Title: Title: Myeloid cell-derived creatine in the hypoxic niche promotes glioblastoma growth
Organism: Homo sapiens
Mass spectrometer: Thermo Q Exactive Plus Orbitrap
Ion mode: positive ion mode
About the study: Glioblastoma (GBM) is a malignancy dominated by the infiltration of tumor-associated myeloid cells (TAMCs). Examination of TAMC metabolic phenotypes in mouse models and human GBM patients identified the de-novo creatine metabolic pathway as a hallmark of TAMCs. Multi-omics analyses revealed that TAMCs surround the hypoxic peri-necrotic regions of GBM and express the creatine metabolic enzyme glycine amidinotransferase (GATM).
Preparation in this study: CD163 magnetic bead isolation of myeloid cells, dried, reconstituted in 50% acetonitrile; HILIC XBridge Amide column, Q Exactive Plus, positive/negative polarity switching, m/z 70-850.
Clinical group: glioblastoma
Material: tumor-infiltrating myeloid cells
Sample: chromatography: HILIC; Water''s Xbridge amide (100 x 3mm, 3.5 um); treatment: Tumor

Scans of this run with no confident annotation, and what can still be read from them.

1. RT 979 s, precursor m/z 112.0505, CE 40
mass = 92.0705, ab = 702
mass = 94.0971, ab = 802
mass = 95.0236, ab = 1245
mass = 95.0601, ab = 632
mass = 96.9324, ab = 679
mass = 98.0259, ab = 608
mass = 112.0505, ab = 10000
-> Ion C4H6N3O+, likely [M+H]+ of C4H5N3O; structure open. The spectrum may be mixed.

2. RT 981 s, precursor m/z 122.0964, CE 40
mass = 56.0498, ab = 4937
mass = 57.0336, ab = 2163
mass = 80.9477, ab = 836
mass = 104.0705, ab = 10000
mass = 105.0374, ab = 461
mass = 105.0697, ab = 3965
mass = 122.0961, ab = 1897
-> Ion formula C8H12N+; adduct and structure open. The spectrum may be mixed.

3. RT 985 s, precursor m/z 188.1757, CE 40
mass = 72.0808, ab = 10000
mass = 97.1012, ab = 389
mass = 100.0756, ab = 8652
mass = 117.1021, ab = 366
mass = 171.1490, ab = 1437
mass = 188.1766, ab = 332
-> [M+H]+ of C9H21N3O; probably N8-Acetylspermidine, CC(=O)NCCCCNCCCN or a near isomer. Likely class: Carboximidic acids and derivatives. Estimated probability 0.71.
Structure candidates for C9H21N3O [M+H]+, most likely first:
N1-Acetylspermidine, CC(=O)NCCCNCCCCN (30%)
N8-Acetylspermidine, CC(=O)NCCCCNCCCN (6%)
something else (64%)
Peak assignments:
72.0808: C4H10N+
100.0756: C5H10NO+ (C4H12N2 lost)
171.1490: C9H19N2O+ (NH3 lost)
188.1766: C9H22N3O+ (precursor)
